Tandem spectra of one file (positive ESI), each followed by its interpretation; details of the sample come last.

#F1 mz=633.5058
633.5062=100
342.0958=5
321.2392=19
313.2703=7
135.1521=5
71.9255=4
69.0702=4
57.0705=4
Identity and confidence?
Ion formula probably C39H69O6+. A better scan would help confirm this. It comes off at 609 s.

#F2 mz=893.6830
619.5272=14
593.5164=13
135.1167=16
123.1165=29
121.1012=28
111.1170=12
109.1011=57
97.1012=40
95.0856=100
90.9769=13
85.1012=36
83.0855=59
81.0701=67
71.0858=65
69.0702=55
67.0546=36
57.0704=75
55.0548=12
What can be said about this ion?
Fragments with one fitting formula: 135.1167 C10H15+, 123.1165 C9H15+, 121.1012 C9H13+, 111.1170 C8H15+, 109.1011 C8H13+, 97.1012 C7H13+, 95.0856 C7H11+, 85.1012 C6H13+, 83.0855 C6H11+, 81.0701 C6H9+, 71.0858 C5H11+, 69.0702 C5H9+, 67.0546 C5H7+, 57.0704 C4H9+, 55.0548 C4H7+. It comes off at 671 s.

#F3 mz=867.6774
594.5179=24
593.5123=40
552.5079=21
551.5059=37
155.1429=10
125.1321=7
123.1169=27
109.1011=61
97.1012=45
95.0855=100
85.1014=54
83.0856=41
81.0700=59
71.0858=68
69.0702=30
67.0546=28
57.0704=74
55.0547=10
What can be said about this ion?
Fragments with one fitting formula: 155.1429 C10H19O+, 125.1321 C9H17+, 123.1169 C9H15+, 109.1011 C8H13+, 97.1012 C7H13+, 95.0855 C7H11+, 85.1014 C6H13+, 83.0856 C6H11+, 81.0700 C6H9+, 71.0858 C5H11+, 69.0702 C5H9+, 67.0546 C5H7+, 57.0704 C4H9+, 55.0547 C4H7+. It comes off at 680 s.

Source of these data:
Source given for the study: food fermentation metagenome
Instrument: Q Exactive
Preparation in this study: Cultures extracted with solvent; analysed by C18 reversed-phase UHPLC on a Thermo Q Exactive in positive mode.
Method: C18 RP-UHPLC positive, Q Exactive
Project: cheese cultures - Jan 2018
Keywords: cheese, bacteria, fungi, untargeted
MassIVE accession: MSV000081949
